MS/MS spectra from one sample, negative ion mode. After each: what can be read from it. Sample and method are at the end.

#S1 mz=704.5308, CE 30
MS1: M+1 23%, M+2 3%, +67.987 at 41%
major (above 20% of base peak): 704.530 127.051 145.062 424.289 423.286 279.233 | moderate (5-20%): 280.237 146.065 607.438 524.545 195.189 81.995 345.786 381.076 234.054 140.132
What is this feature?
Tentative composition C41H71N2O7-. Likely class: Carboxylic acids and derivatives. What was isolated is the M+1 isotope of that ion. (p = 0.86). tR 453 s.

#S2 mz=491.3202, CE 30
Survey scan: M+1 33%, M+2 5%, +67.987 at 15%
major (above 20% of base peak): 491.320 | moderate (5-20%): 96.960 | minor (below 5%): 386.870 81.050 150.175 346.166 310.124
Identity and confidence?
[M-H]- of C29H48O4S; probably CCC(C=CC(C)C1CCC2C3CC=C4CC(OS(=O)(=O)O)CCC4(C)C3CCC12C)C(C)C or a near isomer. This scan alone may not settle the call. (p = 0.76). tR 449 s.
Annotated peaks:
  m/z 96.960 HO4S-
  m/z 491.320 C29H47O4S- precursor
Possible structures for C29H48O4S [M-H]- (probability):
  CCC(C=CC(C)C1CCC2C3CC=C4CC(OS(=O)(=O)O)CCC4(C)C3CCC12C)C(C)C (0.21)
  Hymenosulfate, CC(=CC(C)C1CCC2C3CC=C4CC(OS(=O)(=O)O)CCC4(C)C3CCC12C)C(C)C(C)C (0.07)
  C=C(C)C(C)C(C)CC(C)C1CCC2C3CC=C4CC(OS(=O)(=O)O)CCC4(C)C3CCC12C (0.07)
  CC(C)C(CCC(C)C1CCC2C3CC=C4C5CC5(C)CCC4(C)C3CCC12C)OS(=O)(=O)O (0.05)
  C=C(C)C(C)C=CC(C)C1CCC2(C)C3CCC4CC(OS(=O)(=O)O)CCC4(C)C3CCC12C (0.04)
  none of these (0.56)

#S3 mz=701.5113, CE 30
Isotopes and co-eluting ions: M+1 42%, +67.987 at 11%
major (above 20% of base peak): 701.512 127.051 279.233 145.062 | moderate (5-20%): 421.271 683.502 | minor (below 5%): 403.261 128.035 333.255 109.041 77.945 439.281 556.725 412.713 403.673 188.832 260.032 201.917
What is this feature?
Tentative composition C41H69N2O7-. (p = 0.66). tR 452 s.
Annotated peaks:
  m/z 109.041 C5H5N2O-
  m/z 127.051 C5H7N2O2-
  m/z 128.035 C5H6NO3-
  m/z 145.062 C5H9N2O3-
  m/z 279.233 C18H31O2-
  m/z 333.255 C20H33N2O2-
  m/z 403.261 C23H35N2O4-
  m/z 421.271 C23H37N2O5-
  m/z 439.281 C23H39N2O6-
  m/z 683.502 C41H67N2O6- (H2O lost)
  m/z 701.512 C41H69N2O7- precursor

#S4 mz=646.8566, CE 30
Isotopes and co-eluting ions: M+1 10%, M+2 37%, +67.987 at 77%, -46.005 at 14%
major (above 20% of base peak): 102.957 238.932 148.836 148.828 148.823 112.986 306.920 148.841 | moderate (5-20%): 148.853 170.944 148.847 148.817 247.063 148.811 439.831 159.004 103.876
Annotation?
Reads as inorganic or metal-containing ion. (p = 0.80). tR 452 s.

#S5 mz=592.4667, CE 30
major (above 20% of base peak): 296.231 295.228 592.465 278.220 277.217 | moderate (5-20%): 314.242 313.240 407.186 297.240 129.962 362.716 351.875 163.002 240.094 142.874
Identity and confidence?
Tentative composition C36H63O6-. What was isolated is the M+1 isotope of that ion. tR 452 s.

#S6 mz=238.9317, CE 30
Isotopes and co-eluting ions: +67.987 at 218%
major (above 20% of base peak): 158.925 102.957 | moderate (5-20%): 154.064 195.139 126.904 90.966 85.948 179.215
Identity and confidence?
Reads as inorganic or metal-containing ion. This scan alone may not settle the call. (p = 0.78). tR 454 s.

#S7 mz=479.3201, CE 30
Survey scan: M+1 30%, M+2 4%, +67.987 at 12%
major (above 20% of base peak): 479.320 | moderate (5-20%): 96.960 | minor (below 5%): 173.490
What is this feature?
[M-H]- of C28H48O4S; probably CC(C)C(C)CCC(C)C1CCC2C3CC=C4CC(OS(=O)(=O)O)CCC4(C)C3CCC12C or a near isomer. This scan alone may not settle the call. (p = 0.74). tR 449 s.
Annotated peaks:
  m/z 96.960 HO4S-
  m/z 479.320 C28H47O4S- precursor
Possible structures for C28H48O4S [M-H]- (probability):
  CC(C)C(C)CCC(C)C1CCC2C3CC=C4CC(OS(=O)(=O)O)CCC4(C)C3CCC12C (0.22)
  CC1CCC2(C)C(=CCC3C2CCC2(C)C(C(C)CCC(OS(=O)(=O)O)C(C)C)CCC32)C1 (0.04)
  C=C(CCC(C)C1CCC2C3CCC4CC(OS(=O)(=O)O)CCC4(C)C3CCC12C)C(C)C (0.04)
  none of these (0.70)

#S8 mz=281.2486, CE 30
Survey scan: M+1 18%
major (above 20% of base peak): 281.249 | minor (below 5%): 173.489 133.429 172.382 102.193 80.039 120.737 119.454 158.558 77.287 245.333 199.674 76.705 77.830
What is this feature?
Ion formula C18H33O2-; adduct and structure open. This scan alone may not settle the call. tR 449 s.

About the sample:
Organism or sample type: Helicoverpa armigera
Acquired on: Thermo Fusion Tribrid Orbitrap
Study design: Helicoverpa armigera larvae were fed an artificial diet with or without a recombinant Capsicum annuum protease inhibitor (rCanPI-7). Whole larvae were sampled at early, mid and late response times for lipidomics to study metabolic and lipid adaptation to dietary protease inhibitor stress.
This injection: medium: artificial diet; material: whole larvae; treatment: artificial diet (control); time: mid response (12-24 h); method: negative mode
Title: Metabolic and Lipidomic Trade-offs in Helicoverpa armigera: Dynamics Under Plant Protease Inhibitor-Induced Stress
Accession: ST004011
